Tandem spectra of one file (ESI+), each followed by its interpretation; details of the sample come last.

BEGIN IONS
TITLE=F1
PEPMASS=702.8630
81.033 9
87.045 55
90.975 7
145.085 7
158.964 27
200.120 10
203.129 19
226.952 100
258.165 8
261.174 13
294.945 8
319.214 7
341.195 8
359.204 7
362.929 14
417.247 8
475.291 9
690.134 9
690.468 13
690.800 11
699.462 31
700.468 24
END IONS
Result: Probably not a sample metabolite as such: salt cluster ion, C7H14O21P2Na9+. A better scan would help confirm this. RT = 12.0 min

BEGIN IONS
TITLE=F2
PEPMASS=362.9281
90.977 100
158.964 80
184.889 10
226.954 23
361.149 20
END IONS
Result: Reads as inorganic or metal-containing ion. RT = 11.7 min

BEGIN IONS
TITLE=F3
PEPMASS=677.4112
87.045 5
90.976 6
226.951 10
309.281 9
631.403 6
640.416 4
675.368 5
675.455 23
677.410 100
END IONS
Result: Mass differences fit CH2O2 to 631.403. No confident formula. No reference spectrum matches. RT = 11.7 min

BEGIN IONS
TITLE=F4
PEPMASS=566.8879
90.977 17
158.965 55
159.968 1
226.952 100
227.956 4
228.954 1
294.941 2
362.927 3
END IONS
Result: Reads as inorganic or metal-containing ion. RT = 12.2 min

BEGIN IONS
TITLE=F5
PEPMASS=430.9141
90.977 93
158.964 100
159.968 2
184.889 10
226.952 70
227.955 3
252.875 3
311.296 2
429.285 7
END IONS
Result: Probably not a sample metabolite as such: salt cluster ion, C6H6O12Na7+. RT = 12.2 min

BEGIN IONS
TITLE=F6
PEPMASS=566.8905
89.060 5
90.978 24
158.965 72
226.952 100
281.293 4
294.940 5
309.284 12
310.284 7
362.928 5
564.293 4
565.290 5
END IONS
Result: Reads as inorganic or metal-containing ion. RT = 11.7 min

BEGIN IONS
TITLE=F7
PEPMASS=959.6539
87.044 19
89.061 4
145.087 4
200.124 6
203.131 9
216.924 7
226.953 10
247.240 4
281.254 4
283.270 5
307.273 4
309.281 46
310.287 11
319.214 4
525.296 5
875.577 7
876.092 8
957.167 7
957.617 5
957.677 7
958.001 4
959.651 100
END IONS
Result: No confident formula. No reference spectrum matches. RT = 11.2 min

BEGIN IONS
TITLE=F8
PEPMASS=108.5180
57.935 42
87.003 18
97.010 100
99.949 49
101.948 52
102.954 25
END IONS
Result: Reads as inorganic or metal-containing ion. A better scan would help confirm this. RT = 12.3 min

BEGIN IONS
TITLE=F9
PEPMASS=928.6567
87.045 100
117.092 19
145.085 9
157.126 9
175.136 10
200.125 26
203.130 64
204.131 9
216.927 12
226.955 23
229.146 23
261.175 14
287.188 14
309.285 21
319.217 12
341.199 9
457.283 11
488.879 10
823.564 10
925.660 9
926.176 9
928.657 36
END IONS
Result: No confident formula. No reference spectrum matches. RT = 10.9 min

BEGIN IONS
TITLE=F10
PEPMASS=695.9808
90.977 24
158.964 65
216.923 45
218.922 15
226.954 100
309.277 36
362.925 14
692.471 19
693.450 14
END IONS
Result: Reads as inorganic or metal-containing ion. RT = 11.5 min

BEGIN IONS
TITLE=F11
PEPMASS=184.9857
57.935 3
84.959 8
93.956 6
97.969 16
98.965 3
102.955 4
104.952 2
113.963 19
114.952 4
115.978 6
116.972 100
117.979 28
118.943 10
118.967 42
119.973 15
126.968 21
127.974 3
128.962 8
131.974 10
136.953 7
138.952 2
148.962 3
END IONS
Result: Reads as inorganic or metal-containing ion. RT = 12.3 min

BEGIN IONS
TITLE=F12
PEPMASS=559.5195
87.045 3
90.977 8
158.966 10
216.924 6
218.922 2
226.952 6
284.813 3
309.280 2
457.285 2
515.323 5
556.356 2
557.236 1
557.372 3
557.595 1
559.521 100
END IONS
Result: Composition C34H68N2NaO2+; not identified further. Another ion of the same compound would help confirm this. RT = 11.5 min

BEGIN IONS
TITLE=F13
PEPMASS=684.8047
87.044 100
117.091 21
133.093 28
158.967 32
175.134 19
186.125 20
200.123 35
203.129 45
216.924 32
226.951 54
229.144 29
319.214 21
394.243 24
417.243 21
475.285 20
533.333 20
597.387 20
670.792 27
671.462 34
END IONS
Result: Reads as inorganic or metal-containing ion. A better scan would help confirm this. RT = 11.7 min

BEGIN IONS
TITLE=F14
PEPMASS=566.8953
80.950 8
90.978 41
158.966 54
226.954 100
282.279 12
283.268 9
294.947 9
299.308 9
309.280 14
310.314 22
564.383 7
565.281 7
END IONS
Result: Reads as inorganic or metal-containing ion. RT = 11.2 min

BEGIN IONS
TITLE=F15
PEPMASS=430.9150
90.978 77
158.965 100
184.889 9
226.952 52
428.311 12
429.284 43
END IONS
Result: Probably not a sample metabolite as such: salt cluster ion, C6H6O12Na7+. RT = 11.7 min

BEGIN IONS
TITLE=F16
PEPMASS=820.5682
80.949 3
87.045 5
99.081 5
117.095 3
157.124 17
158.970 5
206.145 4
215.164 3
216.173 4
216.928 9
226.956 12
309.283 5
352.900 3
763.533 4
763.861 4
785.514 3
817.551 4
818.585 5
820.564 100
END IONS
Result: No confident formula. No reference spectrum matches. RT = 10.9 min

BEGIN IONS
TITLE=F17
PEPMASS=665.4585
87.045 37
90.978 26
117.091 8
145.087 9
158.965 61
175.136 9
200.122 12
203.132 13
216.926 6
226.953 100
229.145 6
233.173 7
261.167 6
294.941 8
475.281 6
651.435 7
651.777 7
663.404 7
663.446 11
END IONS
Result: No confident formula. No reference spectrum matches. RT = 11.4 min

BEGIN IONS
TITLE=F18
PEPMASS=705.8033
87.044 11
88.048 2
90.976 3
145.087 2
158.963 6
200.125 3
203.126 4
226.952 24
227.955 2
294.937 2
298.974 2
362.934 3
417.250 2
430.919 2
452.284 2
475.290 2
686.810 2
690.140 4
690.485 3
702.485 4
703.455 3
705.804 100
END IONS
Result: No confident formula. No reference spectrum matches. RT = 11.9 min

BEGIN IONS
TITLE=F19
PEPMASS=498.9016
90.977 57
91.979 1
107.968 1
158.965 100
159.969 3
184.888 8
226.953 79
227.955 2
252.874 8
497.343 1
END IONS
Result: Probably not a sample metabolite as such: salt cluster ion, C7H3O10F6Na6+. RT = 12.2 min

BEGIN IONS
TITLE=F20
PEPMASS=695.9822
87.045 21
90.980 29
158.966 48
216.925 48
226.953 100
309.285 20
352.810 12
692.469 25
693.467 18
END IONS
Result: Reads as inorganic or metal-containing ion. RT = 10.8 min

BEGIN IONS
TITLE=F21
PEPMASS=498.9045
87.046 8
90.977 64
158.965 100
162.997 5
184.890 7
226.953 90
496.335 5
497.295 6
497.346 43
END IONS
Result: Reads as inorganic or metal-containing ion. RT = 11.8 min

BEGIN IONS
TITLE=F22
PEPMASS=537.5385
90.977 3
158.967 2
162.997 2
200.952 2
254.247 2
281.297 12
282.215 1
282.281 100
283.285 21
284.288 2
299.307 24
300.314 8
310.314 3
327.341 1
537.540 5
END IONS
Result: [M+H]+ of C34H68N2O2; a weak lead is N-[2-(hexadecanoylamino)ethyl]hexadecanamide, CCCCCCCCCCCCCCCC(=O)NCCNC(=O)CCCCCCCCCCCCCCC or something close to it. Likely class: Fatty Acyls. RT = 11.6 min.
Peak formulas, by exact mass: 537.540: precursor | 299.307: C18H39N2O+ | 282.281: C18H36NO+ | 281.297: C18H37N2+
Possible structures for C34H68N2O2 [M+H]+ (probability): 0.68 N-[2-(hexadecanoylamino)ethyl]hexadecanamide, CCCCCCCCCCCCCCCC(=O)NCCNC(=O)CCCCCCCCCCCCCCC | 0.32 something else

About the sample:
MS platform: maXis
Run type: blank
Method: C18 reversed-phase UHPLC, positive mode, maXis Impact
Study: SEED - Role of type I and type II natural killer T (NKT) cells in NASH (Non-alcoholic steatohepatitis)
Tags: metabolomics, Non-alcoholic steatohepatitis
